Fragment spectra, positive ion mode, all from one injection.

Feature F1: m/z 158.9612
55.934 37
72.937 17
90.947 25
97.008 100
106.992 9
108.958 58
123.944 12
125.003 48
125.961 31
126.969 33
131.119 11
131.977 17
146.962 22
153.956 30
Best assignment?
Reads as inorganic or metal-containing ion. Retention 3.4 min.

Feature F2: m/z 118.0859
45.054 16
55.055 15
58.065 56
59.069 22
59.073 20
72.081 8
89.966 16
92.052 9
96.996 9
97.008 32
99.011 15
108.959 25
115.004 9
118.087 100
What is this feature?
The ion is C5H12NO2+. Retention 3.6 min.

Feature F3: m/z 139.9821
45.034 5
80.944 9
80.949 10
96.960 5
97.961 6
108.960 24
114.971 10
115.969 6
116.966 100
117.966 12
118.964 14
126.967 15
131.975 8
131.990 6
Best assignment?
Reads as inorganic or metal-containing ion. This scan alone may not settle the call. Retention 3.4 min.

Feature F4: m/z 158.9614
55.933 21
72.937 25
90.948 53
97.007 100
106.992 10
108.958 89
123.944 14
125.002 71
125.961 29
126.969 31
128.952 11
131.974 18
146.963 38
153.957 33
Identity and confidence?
Reads as inorganic or metal-containing ion. Retention 3.4 min.

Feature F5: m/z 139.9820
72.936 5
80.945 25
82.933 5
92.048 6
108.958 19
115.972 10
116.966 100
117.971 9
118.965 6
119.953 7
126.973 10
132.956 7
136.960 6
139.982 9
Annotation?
Reads as inorganic or metal-containing ion. This scan alone may not settle the call. Retention 3.6 min.

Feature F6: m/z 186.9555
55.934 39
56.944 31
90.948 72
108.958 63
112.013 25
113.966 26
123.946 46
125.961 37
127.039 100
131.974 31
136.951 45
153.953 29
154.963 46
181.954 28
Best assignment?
Reads as inorganic or metal-containing ion. This scan alone may not settle the call. Retention 3.6 min.

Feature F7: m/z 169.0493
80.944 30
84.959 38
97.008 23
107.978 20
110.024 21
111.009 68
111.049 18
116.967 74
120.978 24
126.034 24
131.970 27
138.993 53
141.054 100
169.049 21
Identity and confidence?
The ion is C8H9O4+. Much of the strong signal is not assigned to this ion. Retention 3.5 min.

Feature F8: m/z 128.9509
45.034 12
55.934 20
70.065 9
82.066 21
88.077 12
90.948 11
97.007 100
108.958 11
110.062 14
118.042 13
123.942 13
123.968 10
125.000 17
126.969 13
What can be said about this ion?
Best ion formula, uncertain: C2H3Cl2O2+. This scan alone may not settle the call. Much of the strong signal is not assigned to this ion. Retention 3.8 min.

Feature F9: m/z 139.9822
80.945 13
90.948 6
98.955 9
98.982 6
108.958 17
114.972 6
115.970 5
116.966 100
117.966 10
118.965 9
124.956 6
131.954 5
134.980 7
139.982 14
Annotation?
Reads as inorganic or metal-containing ion. This scan alone may not settle the call. Retention 3.5 min.

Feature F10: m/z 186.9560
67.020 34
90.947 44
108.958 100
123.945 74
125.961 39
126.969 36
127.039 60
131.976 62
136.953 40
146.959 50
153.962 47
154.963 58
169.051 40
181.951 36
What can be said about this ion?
Reads as inorganic or metal-containing ion. This scan alone may not settle the call. Retention 3.4 min.

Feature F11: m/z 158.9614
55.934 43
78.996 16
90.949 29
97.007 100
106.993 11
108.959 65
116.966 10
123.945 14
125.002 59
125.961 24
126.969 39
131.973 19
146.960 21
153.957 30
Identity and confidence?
Reads as inorganic or metal-containing ion. Retention 3.6 min.

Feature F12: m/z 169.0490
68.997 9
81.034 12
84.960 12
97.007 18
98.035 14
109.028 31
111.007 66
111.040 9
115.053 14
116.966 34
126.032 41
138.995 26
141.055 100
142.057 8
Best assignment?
C8H9O4+; most likely C8H8O4 as [M+H]+. No structure assigned. Retention 3.8 min.
Annotated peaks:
68.997 C3HO2+ (C5H8O2 lost)
81.034 C5H5O+ (C3H4O3 lost)
109.028 C6H5O2+ (C2H4O2 lost)
111.007 C5H3O3+ (C3H6O lost)
126.032 C6H6O3+•
141.055 C7H9O3+ (CO lost)

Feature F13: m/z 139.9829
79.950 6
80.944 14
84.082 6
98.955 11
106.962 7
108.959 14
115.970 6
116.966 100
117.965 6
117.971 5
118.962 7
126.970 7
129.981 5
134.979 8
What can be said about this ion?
Reads as inorganic or metal-containing ion. This scan alone may not settle the call. Retention 3.7 min.

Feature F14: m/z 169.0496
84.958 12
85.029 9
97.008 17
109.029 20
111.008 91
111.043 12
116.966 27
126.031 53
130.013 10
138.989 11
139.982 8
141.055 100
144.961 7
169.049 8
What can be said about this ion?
C8H9O4+; most likely C8H8O4 as [M+H]+. No structure assigned. Retention 3.7 min.
Structure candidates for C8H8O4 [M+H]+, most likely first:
26% 2,6-Dimethoxyquinone, COC1=CC(=O)C=C(OC)C1=O
13% 3,6-dimethoxycyclohexa-3,5-diene-1,2-dione, COC1=CC=C(OC)C(=O)C1=O
10% (2-hydroxy-4-methoxyphenyl) formate, COc1ccc(OC=O)c(O)c1
3% CC1=C(C)C(=O)C(O)=C(O)C1=O
48% none of these
Annotated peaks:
85.029 C4H5O2+ (C4H4O2 lost)
109.029 C6H5O2+ (C2H4O2 lost)
111.008 C5H3O3+ (C3H6O lost)
126.031 C6H6O3+•
141.055 C7H9O3+ (CO lost)
169.049 precursor

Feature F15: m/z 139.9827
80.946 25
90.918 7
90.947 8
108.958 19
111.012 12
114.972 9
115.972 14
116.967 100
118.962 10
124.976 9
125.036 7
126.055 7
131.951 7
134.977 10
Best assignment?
Reads as inorganic or metal-containing ion. This scan alone may not settle the call. Retention 3.7 min.

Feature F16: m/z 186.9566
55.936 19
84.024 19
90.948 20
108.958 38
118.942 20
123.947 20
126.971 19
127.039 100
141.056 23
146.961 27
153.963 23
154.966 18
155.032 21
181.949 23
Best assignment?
Reads as inorganic or metal-containing ion. This scan alone may not settle the call. Retention 3.8 min.

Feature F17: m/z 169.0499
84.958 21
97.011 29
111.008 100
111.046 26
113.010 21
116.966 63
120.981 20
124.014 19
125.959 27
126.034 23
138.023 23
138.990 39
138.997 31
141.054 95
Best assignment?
Best ion formula, uncertain: C8H9O4+. Much of the strong signal is not assigned to this ion. Retention 3.6 min.

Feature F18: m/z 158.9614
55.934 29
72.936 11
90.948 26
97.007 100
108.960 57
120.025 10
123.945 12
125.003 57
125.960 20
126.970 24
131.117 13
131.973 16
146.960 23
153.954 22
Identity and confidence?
Reads as inorganic or metal-containing ion. Retention 3.6 min.

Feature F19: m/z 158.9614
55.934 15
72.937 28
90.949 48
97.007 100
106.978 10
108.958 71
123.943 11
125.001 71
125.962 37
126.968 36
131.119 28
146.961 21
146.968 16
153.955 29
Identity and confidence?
Reads as inorganic or metal-containing ion. Retention 3.6 min.

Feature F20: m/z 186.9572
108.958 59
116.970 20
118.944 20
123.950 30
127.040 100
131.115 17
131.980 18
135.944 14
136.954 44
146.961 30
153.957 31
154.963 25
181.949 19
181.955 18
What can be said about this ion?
Reads as inorganic or metal-containing ion. This scan alone may not settle the call. Retention 3.6 min.

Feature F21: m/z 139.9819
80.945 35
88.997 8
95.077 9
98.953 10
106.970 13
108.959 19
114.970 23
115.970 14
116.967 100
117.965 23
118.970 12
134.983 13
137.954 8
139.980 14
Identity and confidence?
Reads as inorganic or metal-containing ion. This scan alone may not settle the call. Retention 3.6 min.

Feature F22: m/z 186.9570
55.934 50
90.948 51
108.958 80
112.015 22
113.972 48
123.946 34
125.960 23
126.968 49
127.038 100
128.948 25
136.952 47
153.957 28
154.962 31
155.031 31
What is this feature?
Reads as inorganic or metal-containing ion. This scan alone may not settle the call. Retention 3.8 min.

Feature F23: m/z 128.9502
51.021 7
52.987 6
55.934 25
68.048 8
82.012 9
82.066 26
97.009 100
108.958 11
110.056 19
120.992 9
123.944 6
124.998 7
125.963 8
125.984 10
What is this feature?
Best ion formula, uncertain: C2H3Cl2O2+. Much of the strong signal is not assigned to this ion. Retention 3.5 min.

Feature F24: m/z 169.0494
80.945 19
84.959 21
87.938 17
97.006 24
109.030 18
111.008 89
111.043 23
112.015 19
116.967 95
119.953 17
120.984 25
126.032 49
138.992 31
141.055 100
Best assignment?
The ion is C8H9O4+. Much of the strong signal is not assigned to this ion. Retention 3.6 min.

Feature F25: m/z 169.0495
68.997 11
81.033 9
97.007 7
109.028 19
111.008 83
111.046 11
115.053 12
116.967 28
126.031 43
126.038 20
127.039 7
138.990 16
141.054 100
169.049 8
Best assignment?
C8H9O4+; most likely C8H8O4 as [M+H]+. No structure assigned. Retention 3.8 min.
Annotated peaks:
68.997 C3HO2+ (C5H8O2 lost)
81.033 C5H5O+ (C3H4O3 lost)
109.028 C6H5O2+ (C2H4O2 lost)
111.008 C5H3O3+ (C3H6O lost)
126.031 C6H6O3+•
141.054 C7H9O3+ (CO lost)
169.049 precursor

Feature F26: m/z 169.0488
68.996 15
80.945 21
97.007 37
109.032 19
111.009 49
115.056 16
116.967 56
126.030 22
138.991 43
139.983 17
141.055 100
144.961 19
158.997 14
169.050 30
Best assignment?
Best ion formula, uncertain: C8H9O4+. Retention 3.6 min.

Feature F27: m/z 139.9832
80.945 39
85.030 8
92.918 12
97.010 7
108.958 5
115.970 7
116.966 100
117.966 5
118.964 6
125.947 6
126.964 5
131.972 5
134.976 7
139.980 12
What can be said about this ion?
Reads as inorganic or metal-containing ion. This scan alone may not settle the call. Retention 3.5 min.

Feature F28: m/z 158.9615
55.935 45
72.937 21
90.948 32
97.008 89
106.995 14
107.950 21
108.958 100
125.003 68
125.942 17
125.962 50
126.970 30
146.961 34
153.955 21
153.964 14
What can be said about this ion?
Reads as inorganic or metal-containing ion. Retention 3.4 min.

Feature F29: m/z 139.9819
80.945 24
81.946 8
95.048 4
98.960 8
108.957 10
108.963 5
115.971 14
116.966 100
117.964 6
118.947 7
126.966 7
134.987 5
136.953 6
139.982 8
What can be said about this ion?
Reads as inorganic or metal-containing ion. This scan alone may not settle the call. Retention 3.4 min.

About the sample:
Sample origin: Dictyotales
Mass spectrometer: UHPLC-ESI-MS qTof
Preparation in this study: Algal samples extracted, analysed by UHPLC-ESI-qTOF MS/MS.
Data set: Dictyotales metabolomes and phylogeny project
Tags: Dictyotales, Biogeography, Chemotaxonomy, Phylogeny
